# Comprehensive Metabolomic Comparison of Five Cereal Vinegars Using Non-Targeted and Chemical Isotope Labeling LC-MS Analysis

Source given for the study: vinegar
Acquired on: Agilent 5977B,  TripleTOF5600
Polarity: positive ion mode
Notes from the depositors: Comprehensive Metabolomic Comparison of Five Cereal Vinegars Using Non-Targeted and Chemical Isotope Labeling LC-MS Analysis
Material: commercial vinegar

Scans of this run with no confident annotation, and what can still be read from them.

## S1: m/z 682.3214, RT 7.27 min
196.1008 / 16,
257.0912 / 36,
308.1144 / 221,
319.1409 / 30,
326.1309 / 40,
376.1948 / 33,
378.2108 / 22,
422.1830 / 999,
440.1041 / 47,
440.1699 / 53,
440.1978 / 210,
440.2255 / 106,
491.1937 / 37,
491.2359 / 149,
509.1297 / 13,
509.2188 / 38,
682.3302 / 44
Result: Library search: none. Candidate ion formulas, none certain: C37H48NO11+ (93% of fragment height).

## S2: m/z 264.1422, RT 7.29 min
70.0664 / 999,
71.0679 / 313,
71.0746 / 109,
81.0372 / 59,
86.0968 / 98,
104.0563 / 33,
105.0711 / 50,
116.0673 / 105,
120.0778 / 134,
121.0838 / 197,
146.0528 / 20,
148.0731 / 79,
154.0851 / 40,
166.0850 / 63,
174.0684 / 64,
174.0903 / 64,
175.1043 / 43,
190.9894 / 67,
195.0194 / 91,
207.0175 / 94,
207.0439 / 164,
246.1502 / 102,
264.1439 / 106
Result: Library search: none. No confident formula. Small ions: 105.0711 C8H9+, 86.0968 C5H12N+, 70.0664 C4H8N+. Often a marker: 70.0664 (proline immonium); isomers are possible.

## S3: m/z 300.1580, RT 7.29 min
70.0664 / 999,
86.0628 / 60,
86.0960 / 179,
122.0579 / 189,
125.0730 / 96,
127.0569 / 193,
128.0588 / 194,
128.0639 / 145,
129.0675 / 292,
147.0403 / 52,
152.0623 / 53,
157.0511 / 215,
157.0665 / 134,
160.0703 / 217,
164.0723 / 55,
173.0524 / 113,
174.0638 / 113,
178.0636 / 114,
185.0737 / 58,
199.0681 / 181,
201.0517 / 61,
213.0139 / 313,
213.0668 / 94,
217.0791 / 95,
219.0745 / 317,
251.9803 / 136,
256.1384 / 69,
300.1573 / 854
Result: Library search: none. No confident formula. Small ions: 86.0960 C5H12N+, 70.0664 C4H8N+. Often a marker: 86.0960 (leucine or isoleucine immonium), 70.0664 (proline immonium); isomers are possible.

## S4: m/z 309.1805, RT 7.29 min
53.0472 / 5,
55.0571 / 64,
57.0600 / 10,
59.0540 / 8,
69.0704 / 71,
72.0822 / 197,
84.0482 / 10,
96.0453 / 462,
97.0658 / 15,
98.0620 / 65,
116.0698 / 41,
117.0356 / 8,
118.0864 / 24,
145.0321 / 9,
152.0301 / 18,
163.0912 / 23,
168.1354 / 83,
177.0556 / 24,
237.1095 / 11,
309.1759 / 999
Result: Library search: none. No confident formula. Small ions: 118.0864 C5H12NO2+, 116.0698 C5H10NO2+, 96.0453 C5H6NO+, 69.0704 C5H9+.

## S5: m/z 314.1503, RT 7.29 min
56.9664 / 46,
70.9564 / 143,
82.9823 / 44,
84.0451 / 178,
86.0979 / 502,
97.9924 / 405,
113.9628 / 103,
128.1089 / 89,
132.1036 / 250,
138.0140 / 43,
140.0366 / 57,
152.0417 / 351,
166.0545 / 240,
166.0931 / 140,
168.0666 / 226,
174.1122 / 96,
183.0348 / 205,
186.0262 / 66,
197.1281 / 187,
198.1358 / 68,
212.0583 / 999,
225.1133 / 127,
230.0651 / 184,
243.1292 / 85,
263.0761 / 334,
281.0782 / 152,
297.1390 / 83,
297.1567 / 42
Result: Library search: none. No confident formula. Small ions: 168.0666 C8H10NO3+, 84.0451 C4H6NO+. Often a marker: 84.0451 (glutamate or glutamine fragment); isomers are possible.

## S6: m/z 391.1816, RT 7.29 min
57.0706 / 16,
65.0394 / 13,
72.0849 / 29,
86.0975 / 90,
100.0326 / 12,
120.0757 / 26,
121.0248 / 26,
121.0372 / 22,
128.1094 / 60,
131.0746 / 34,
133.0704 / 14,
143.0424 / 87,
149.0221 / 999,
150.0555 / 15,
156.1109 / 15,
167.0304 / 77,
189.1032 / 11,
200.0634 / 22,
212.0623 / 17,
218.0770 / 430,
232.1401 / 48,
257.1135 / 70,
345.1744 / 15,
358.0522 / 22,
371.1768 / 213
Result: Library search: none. No confident formula. Losses from the precursor: HF to 371.1768. Small ions: 86.0975 C5H12N+.

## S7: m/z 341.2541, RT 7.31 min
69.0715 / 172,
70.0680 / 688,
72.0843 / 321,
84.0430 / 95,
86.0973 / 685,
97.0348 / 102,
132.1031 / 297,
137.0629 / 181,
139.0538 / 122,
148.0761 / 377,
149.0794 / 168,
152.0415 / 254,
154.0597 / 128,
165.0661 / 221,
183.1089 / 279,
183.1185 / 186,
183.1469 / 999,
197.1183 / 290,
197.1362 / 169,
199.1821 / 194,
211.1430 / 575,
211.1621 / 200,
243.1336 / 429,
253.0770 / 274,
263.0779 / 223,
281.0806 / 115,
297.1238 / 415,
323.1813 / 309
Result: Ion C17H33N4O3+, likely [M+H]+ of C17H32N4O3; structure open.

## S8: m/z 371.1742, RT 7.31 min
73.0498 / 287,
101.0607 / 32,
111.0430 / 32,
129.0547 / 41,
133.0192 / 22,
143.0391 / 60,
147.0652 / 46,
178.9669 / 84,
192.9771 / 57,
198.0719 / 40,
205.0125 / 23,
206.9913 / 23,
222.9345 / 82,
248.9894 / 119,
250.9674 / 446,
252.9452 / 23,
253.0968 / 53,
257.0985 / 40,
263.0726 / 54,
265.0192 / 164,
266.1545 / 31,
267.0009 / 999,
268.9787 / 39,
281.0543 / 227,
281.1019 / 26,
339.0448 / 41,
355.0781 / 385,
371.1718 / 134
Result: Likely siloxane background ion.

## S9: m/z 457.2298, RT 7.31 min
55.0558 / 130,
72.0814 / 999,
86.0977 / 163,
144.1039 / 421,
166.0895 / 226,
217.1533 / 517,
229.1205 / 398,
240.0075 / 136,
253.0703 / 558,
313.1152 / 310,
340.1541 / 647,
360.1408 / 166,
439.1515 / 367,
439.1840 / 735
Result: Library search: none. No confident formula. Small ions: 86.0977 C5H12N+, 72.0814 C4H10N+. Often a marker: 86.0977 (leucine or isoleucine immonium); isomers are possible.

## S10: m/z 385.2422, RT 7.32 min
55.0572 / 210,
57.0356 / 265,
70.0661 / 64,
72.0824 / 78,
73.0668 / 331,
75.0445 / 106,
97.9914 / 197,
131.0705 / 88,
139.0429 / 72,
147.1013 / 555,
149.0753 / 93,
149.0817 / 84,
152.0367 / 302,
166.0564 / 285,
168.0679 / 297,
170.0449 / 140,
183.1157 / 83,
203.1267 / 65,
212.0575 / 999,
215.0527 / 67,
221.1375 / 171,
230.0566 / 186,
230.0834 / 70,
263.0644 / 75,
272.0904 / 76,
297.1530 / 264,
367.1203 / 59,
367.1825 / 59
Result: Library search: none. No confident formula. Small ions: 75.0445 C3H7O2+, 70.0661 C4H8N+.

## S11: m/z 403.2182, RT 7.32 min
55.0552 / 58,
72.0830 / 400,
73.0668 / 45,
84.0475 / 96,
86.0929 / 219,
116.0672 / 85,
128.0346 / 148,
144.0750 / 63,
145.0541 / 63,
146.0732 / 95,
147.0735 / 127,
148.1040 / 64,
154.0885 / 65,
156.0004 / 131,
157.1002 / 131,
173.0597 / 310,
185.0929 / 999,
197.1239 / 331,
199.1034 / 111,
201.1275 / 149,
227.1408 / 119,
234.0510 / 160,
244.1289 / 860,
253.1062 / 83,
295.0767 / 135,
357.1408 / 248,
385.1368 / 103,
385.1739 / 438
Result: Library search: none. No confident formula. Small ions: 128.0346 C5H6NO3+, 55.0552 C4H7+.

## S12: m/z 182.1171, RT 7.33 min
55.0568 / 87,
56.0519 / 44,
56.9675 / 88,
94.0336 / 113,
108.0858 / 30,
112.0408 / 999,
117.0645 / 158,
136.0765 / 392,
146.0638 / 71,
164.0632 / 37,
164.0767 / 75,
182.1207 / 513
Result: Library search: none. No confident formula. Losses from the precursor: C2H6O to 136.0765. Small ions: 136.0765 C8H10NO+. Often a marker: 136.0765 (tyrosine immonium); isomers are possible.

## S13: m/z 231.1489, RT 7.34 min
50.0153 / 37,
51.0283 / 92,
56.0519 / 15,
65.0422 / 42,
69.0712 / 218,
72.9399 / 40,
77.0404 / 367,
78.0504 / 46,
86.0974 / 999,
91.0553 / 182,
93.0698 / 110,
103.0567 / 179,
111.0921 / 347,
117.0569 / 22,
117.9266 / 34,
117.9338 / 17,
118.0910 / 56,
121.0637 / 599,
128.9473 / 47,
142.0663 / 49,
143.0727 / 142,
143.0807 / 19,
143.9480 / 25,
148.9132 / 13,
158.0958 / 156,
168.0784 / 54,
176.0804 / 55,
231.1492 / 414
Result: Ion C14H19N2O+, likely [M+H]+ of C14H18N2O; structure open.
Annotated peaks: 69.0712 C5H9+; 86.0974 C5H12N+; 91.0553 C7H7+; 93.0698 C7H9+; 111.0921 C6H11N2+; 142.0663 C10H8N+; 143.0727 C10H9N+•; 158.0958 C11H12N+; 231.1492 C14H19N2O+ precursor

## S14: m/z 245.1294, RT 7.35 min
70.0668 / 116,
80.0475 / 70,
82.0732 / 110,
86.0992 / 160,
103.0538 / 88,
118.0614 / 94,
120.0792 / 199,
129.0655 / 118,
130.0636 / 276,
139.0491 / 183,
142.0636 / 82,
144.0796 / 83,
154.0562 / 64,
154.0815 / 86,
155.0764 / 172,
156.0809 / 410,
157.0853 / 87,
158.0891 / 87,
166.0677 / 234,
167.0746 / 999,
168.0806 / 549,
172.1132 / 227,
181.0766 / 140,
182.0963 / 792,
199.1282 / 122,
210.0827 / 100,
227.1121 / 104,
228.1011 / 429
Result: Ion C14H17N2O2+, likely [M+H]+ of C14H16N2O2; structure open.
Annotated peaks: 103.0538 C8H7+; 129.0655 C5H9N2O2+; 156.0809 C11H10N+; 167.0746 C12H9N+•; 168.0806 C12H10N+; 172.1132 C12H14N+; 181.0766 C12H9N2+; 182.0963 C13H12N+; 228.1011 C14H14NO2+

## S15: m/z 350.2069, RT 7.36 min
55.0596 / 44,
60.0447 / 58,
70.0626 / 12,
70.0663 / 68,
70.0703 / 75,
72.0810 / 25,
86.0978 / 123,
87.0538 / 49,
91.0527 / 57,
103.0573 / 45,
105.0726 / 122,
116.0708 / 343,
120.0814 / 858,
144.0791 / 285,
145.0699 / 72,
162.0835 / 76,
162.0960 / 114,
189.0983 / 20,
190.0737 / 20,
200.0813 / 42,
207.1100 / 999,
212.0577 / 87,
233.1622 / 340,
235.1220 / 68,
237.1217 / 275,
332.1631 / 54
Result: Ion formula probably C18H28N3O4+.
Annotated peaks: 60.0447 C2H6NO+; 70.0663 C4H8N+; 116.0708 C5H10NO2+; 120.0814 C8H10N+; 235.1220 C16H15N2+
Ranked candidates for C18H27N3O4 [M+H]+: Leu-Phe-Ala, CC(C)CC(N)C(=O)NC(Cc1ccccc1)C(=O)NC(C)C(=O)O: 0.19; Phe-Leu-Ala, CC(C)CC(NC(=O)C(N)Cc1ccccc1)C(=O)NC(C)C(=O)O: 0.09; something else: 0.72
